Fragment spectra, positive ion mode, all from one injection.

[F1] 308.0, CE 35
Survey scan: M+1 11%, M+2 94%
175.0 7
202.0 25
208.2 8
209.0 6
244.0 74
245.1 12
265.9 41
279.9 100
Reads as inorganic or metal-containing ion. This scan alone may not settle the call. Confidence 0.78. Elutes at 56.6 min.

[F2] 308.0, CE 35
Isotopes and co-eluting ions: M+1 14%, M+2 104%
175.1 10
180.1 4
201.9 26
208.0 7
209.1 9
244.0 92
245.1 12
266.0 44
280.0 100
Reads as inorganic or metal-containing ion. This scan alone may not settle the call. Confidence 0.78. Elutes at 56.7 min.

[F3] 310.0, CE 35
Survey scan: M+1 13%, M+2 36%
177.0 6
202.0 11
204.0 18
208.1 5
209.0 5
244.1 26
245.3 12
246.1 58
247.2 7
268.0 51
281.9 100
Reads as inorganic or metal-containing ion. This scan alone may not settle the call. Confidence 0.78. Elutes at 56.6 min.

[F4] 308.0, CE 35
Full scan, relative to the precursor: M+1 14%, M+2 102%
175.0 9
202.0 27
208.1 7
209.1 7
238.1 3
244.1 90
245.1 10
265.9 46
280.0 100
Reads as inorganic or metal-containing ion. This scan alone may not settle the call. Confidence 0.78. Elutes at 56.6 min.

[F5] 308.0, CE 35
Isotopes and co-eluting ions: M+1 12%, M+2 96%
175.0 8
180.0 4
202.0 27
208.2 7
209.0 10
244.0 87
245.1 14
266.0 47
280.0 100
Reads as inorganic or metal-containing ion. This scan alone may not settle the call. Confidence 0.78. Elutes at 56.5 min.

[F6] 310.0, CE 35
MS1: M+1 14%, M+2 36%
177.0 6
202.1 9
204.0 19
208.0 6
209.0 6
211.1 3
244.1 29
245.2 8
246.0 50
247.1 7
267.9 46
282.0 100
Reads as inorganic or metal-containing ion. This scan alone may not settle the call. Confidence 0.78. Elutes at 56.5 min.

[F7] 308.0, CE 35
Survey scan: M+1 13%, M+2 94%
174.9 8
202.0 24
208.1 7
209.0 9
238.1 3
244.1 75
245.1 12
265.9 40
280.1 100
Reads as inorganic or metal-containing ion. This scan alone may not settle the call. Confidence 0.78. Elutes at 56.6 min.

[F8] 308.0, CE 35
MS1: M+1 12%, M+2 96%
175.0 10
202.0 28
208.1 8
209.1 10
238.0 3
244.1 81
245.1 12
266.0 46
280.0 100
Reads as inorganic or metal-containing ion. This scan alone may not settle the call. Confidence 0.78. Elutes at 56.5 min.

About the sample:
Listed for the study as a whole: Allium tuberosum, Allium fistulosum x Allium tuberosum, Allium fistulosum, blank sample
Instrument: LTQ-FT (Thermo Fisher Scientific)
Sample metadata: cultivar: Kinumidori; tissue: leaf; organism: Allium tuberosum
Study: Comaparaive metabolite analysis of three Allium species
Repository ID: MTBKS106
